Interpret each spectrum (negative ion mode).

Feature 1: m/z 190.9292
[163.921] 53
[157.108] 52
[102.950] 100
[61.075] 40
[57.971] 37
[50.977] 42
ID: Reads as inorganic or metal-containing ion. Confidence 0.65. It comes off at 798 s. Energy setting: 53.

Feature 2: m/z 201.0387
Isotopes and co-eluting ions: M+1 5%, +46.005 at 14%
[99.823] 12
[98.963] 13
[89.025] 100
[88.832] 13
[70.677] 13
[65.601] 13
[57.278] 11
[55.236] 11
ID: Ion formula probably C7H6N4NaO2-. This ion alone may not settle the call. Confidence 0.88. It comes off at 798 s. Energy setting: 53.

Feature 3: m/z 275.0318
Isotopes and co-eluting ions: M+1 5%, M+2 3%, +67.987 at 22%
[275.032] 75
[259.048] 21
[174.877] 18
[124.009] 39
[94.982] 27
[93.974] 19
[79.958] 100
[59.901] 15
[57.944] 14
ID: Reads as inorganic or metal-containing ion. Confidence 0.80. It comes off at 801 s. Energy setting: 53.

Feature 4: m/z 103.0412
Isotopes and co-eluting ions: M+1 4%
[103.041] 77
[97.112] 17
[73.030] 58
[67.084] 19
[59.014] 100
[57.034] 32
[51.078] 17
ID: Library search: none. No formula scored well. It comes off at 805 s. Energy setting: 53.

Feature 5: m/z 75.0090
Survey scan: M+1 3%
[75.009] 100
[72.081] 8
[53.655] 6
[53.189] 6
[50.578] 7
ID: Ion formula C2H3O3-; adduct and structure open. A better scan would help confirm this. It comes off at 805 s. Energy setting: 53.

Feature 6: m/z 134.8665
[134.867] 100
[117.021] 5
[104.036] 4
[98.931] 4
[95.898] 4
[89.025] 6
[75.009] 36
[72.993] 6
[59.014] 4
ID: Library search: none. No formula scored well. The spectrum may be mixed. It comes off at 808 s. Energy setting: 53.

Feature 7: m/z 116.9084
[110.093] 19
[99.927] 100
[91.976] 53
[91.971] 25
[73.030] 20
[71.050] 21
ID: Reads as inorganic or metal-containing ion. A better scan would help confirm this. Confidence 0.78. The spectrum may be mixed. It comes off at 808 s. Energy setting: 53.

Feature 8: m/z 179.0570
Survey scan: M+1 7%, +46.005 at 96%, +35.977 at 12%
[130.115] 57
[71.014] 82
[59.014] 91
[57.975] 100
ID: Ion formula probably C7H7N4O2-. A better scan would help confirm this. Confidence 0.84. It comes off at 811 s. Energy setting: 53.

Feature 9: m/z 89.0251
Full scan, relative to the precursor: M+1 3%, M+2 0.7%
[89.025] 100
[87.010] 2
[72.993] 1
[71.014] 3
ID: Ion C3H5O3-, likely [M-H]- of C3H6O3; structure open. Confidence 0.84. It comes off at 815 s. Energy setting: 53.
Candidates for C3H6O3 [M-H]-, with the chance of each: Lactic acid, CC(O)C(=O)O 17%; 1,1-dihydroxypropan-2-one, CC(=O)C(O)O 8%; Dihydroxyacetone, O=C(CO)CO 6%; prop-2-ene-1,1,2-triol, C=C(O)C(O)O 5%; 3,3-dihydroxypropanal, O=CCC(O)O 4%; something else 60%

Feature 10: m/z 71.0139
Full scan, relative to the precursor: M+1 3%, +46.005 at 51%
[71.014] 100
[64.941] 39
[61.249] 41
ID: Ion formula probably C3H3O2-. This ion alone may not settle the call. It comes off at 815 s. Energy setting: 53.

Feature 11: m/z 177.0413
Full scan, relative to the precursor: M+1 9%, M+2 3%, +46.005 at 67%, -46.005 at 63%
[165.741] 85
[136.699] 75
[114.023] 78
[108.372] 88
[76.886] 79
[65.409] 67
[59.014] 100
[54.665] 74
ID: Ion formula probably C7H5N4O2-. Much of the strong signal is not assigned to this ion. It comes off at 815 s. Energy setting: 53.

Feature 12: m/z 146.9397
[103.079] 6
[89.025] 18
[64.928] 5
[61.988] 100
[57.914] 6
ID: Reads as inorganic or metal-containing ion. Confidence 0.65. The spectrum may be mixed. It comes off at 815 s. Energy setting: 53.

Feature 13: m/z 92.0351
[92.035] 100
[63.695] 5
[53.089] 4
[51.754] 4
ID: Ion formula C2H6NO3-; adduct and structure open. A better scan would help confirm this. It comes off at 818 s. Energy setting: 53.

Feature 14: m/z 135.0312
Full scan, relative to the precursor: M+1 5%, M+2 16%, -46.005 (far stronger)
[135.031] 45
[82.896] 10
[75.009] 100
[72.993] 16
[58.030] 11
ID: Ion formula probably C5H3N4O-. It comes off at 818 s. Energy setting: 53.

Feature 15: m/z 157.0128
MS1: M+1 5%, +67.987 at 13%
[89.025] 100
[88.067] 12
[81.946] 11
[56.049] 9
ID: Ion formula probably C5H2N4NaO-. This ion alone may not settle the call. Much of the strong signal is not assigned to this ion. It comes off at 818 s. Energy setting: 53.

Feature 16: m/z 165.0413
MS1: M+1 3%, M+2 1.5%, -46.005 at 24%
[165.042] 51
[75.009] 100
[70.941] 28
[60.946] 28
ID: Ion formula probably C6H5N4O2-. Much of the strong signal is not assigned to this ion. It comes off at 819 s. Energy setting: 53.

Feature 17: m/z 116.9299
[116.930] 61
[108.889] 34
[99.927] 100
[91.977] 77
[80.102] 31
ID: Reads as inorganic or metal-containing ion. Confidence 0.65. The spectrum may be mixed. It comes off at 819 s. Energy setting: 53.

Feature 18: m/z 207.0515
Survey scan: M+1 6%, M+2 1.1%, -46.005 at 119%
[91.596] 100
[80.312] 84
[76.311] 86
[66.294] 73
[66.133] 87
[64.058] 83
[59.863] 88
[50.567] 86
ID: Ion formula probably C7H11O7-. A better scan would help confirm this. Much of the strong signal is not assigned to this ion. It comes off at 821 s. Energy setting: 53.

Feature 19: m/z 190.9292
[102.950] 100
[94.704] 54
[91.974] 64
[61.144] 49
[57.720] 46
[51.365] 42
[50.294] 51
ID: Reads as inorganic or metal-containing ion. A better scan would help confirm this. Confidence 0.78. It comes off at 822 s. Energy setting: 53.

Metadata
Organism or sample type: Rattus norvegicus
Instrument: Thermo Q Exactive Orbitrap
Preparation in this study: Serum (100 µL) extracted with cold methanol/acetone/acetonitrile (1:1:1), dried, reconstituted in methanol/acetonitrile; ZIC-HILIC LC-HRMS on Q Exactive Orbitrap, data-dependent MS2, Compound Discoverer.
This injection: time: 3 weeks treatment; health: control (group housed); material: serum; treatment: vehicle (saline); chromatography: HILIC; SeQuant ZIC-HILIC (150 x 2.1mm,5um)
Study: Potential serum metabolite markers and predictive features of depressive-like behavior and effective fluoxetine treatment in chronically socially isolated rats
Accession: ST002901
